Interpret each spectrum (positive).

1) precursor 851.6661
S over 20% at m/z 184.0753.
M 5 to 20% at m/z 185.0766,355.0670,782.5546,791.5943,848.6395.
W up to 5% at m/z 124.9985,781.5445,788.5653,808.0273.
Tentatively the lipid PC O-42:5 (C50H92NO7P, [M+H]+). The selected precursor is its M+1 isotope peak. Retention time: 690 s.

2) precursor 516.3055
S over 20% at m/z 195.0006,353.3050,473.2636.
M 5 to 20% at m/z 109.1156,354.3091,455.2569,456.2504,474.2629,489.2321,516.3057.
Tentatively the lipid LPE 19:1 (C24H48NO7P, [M+Na]+). Retention time: 433 s.
Fragment ions: 353.3050: C22H41O3+ (loss of C2H7NNaO4P); 473.2636: C22H43NaO7P+ (loss of C2H5N); 516.3057: C24H48NNaO7P+ (precursor)

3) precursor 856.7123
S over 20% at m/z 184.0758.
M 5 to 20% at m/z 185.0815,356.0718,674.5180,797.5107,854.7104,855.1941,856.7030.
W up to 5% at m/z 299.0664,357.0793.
Ion C50H99NO7P+, likely [M+H]+ of C50H98NO7P; structure open. Retention time: 686 s.
Fragment ions: 184.0758: C12H10NO+; 856.7030: C50H99NO7P+ (precursor)

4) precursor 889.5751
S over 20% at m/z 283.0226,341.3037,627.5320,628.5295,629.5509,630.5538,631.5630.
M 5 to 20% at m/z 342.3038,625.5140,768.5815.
Probably PI 38:3, C47H85O13P, as [M+H]+. Retention time: 468 s.
Fragment ions: 341.3037: C21H41O3+; 627.5320: C41H71O4+; 629.5509: C41H73O4+; 631.5630: C41H75O4+

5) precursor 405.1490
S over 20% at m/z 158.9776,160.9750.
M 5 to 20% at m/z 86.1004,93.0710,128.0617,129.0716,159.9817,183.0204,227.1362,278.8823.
Tentative composition C22H27Cl2N2O+. A better scan would help confirm this. Retention time: 352 s.

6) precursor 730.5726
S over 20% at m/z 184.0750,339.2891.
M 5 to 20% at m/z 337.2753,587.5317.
Tentative composition C41H81NO7P+. Retention time: 712 s.
Fragment ions: 184.0750: C12H10NO+; 337.2753: C24H35N+•; 339.2891: C21H39O3+

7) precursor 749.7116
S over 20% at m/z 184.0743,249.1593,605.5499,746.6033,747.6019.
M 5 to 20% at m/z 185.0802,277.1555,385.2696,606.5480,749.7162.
Tentative formulas, best first: C47H93N2O4+, score 0.49. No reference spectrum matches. Retention time: 372 s.

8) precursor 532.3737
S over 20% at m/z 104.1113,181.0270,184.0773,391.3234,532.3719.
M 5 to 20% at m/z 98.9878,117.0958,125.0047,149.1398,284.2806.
The ion is C28H55NO6P+. A better scan would help confirm this. Retention time: 435 s.

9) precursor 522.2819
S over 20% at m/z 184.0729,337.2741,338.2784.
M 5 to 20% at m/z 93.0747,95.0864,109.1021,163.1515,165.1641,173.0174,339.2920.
Probably LPS 18:2, C24H44NO9P, as [M+H]+. Retention time: 378 s.
Fragment ions: 165.1641: C12H21+; 184.0729: C5H15NO4P+; 337.2741: C21H37O3+ (loss of C3H8NO6P)

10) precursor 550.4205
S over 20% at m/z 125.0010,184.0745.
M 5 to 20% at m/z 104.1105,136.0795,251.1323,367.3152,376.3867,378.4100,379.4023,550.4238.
Tentative composition C29H61NO6P+. Retention time: 483 s.

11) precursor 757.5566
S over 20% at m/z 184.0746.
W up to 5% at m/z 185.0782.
Probably PC 34:3, C42H78NO8P, as [M+H]+. The selected precursor is its M+1 isotope peak. Retention time: 620 s.

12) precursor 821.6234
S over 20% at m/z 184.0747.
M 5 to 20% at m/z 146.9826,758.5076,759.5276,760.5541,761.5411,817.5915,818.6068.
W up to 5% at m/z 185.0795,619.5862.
Probably PC O-40:6, C48H86NO7P, as [M+H]+. The selected precursor is its M+1 isotope peak. Retention time: 726 s.

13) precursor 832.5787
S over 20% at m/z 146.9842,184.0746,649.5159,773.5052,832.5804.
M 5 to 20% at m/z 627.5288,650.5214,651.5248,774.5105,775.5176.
Tentative composition C46H84NNaO8P+. Class: Glycerophospholipids. Retention time: 694 s.
Fragment ions: 146.9842: C4H4O4P+; 184.0746: C12H10NO+; 627.5288: C39H72NaO4+; 773.5052: C43H75NaO8P+ (loss of C3H9N); 832.5804: C46H84NNaO8P+ (precursor)

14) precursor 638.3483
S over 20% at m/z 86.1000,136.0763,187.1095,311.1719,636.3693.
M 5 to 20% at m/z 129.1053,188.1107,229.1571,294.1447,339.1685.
Tentative composition C29H48N7O9+. Another ion of the same compound would help confirm this. Retention time: 215 s.
Fragment ions: 136.0763: C8H10NO+; 187.1095: C11H13N3+•; 339.1685: C20H23N2O3+

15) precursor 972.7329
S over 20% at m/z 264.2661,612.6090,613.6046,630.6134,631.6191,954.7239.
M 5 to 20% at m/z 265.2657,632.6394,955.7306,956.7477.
Ion C54H102NO13+, likely [M+H]+ of C54H101NO13; structure open. Retention time: 503 s.

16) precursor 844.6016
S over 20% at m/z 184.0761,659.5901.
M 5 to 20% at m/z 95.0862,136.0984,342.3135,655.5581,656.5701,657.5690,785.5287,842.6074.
Ion C46H87NO10P+, likely [M+H]+ of C46H86NO10P; structure open. Retention time: 498 s.
Fragment ions: 95.0862: C7H11+; 184.0761: C12H10NO+; 342.3135: C24H40N+; 656.5701: C39H79NO4P+ (loss of C7H8O6); 785.5287: C43H78O10P+ (loss of C3H9N)

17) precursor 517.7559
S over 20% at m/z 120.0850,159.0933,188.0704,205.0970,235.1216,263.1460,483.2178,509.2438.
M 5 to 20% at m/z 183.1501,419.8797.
No confident formula. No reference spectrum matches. Retention time: 214 s.

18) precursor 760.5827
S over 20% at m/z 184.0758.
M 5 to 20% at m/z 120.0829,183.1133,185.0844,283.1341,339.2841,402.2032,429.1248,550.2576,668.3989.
Ion C42H83NO8P+, likely [M+H]+ of C42H82NO8P; structure open. Class: Glycerophospholipids. Retention time: 354 s.
Fragment ions: 183.1133: C7H20O3P+; 184.0758: C12H10NO+

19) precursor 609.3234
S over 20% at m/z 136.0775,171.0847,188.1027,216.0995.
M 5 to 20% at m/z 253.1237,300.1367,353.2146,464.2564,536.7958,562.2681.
No confident formula. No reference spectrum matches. Retention time: 324 s.

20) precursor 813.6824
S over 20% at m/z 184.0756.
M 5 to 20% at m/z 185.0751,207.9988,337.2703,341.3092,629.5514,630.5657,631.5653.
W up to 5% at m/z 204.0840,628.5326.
Probably SM 42:2;O2, C47H93N2O6P, as [M+H]+. Retention time: 390 s.
Fragment ions: 184.0756: C12H10NO+

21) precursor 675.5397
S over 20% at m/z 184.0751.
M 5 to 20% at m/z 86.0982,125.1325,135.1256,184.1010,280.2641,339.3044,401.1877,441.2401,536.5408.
Probably SM 32:1;O2, C37H75N2O6P, as [M+H]+. Retention time: 663 s.
Fragment ions: 125.1325: C9H17+; 184.0751: C12H10NO+; 280.2641: C18H34NO+; 339.3044: C25H39+; 536.5408: C35H70NO2+ (loss of C2H6NO4P)

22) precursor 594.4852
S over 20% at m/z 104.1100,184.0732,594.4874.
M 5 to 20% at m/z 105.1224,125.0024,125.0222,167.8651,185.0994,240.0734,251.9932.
The ion is C32H69NO6P+. A better scan would help confirm this. Some main peaks are unassigned, so the spectrum may be mixed. Retention time: 546 s.

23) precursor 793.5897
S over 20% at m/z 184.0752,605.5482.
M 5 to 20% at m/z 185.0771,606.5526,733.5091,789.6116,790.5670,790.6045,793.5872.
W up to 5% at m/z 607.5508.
Tentatively the lipid PC O-38:6 (C46H82NO7P, [M+H]+). The selected precursor is its M+1 isotope peak. Retention time: 592 s.

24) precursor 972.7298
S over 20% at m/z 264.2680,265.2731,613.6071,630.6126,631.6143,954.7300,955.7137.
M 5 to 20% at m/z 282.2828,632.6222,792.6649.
The ion is C54H102NO13+. Retention time: 469 s.

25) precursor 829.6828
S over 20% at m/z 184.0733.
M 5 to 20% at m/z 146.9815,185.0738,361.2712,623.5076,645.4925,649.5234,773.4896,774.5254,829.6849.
Probably PC O-40:2, C48H94NO7P, as [M+H]+. The selected precursor is its M+1 isotope peak. Retention time: 732 s.

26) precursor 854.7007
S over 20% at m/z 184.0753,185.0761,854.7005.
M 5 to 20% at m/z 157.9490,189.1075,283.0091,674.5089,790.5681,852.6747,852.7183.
Tentative composition C50H97NO7P+. A better scan would help confirm this. Retention time: 720 s.
Fragment ions: 184.0753: C12H10NO+; 674.5089: C37H73NO7P+ (loss of C13H24); 854.7005: C50H97NO7P+ (precursor)

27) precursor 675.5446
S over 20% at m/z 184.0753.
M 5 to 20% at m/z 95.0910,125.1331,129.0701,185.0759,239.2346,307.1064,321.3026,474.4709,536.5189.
Ion C37H76N2O6P+, likely [M+H]+ of C37H75N2O6P; structure open. A better scan would help confirm this. Retention time: 590 s.
Fragment ions: 125.1331: C9H17+; 129.0701: C10H9+; 184.0753: C12H10NO+

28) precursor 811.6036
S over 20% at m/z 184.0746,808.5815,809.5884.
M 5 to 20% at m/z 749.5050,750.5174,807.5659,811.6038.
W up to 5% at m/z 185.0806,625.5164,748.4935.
The ion is C46H85NO8P+. The selected precursor is its M+1 isotope peak. Retention time: 647 s.

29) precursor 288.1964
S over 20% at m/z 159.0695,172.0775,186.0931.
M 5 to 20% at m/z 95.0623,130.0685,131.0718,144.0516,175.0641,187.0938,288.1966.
Tentative composition C18H26NO2+. Another ion of the same compound would help confirm this. Some main peaks are unassigned, so the spectrum may be mixed. Retention time: 373 s.

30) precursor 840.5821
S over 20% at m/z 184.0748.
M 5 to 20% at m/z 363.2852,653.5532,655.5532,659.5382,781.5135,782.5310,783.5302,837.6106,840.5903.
Tentative composition C48H84NNaO7P+. Another ion of the same compound would help confirm this. Retention time: 619 s.
Fragment ions: 184.0748: C12H10NO+; 363.2852: C21H40NaO3+; 781.5135: C45H75NaO7P+ (loss of C3H9N); 783.5302: C45H77NaO7P+ (loss of C3H7N); 840.5903: C48H84NNaO7P+ (precursor)

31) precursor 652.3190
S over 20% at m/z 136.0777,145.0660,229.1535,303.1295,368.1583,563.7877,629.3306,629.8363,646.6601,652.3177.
No confident formula. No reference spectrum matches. Retention time: 219 s.

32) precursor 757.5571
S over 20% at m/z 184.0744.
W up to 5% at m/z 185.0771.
Tentatively the lipid PC 34:3 (C42H78NO8P, [M+H]+). The selected precursor is its M+1 isotope peak. Retention time: 671 s.

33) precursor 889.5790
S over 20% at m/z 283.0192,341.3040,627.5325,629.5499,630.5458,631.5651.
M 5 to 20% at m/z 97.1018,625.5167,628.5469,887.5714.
Ion C47H86O13P+, likely [M+H]+ of C47H85O13P; structure open. Class: Glycerophospholipids. Retention time: 446 s.
Fragment ions: 97.1018: C7H13+; 283.0192: C8H12O9P+; 341.3040: C21H41O3+; 627.5325: C41H71O4+; 629.5499: C41H73O4+; 631.5651: C41H75O4+

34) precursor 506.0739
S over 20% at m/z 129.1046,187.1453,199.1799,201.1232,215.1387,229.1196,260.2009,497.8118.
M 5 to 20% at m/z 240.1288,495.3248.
No confident formula. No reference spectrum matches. Retention time: 253 s.

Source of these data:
Organism: Homo sapiens
Instrument: maXis
Preparation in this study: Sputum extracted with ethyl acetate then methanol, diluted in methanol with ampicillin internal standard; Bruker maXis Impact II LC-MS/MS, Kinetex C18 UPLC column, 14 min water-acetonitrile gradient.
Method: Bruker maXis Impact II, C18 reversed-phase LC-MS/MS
Material: sputum
Clinical group: cystic fibrosis
Extract: ethyl acetate and methanol
Title: Longitudinal CF Sputum Samples
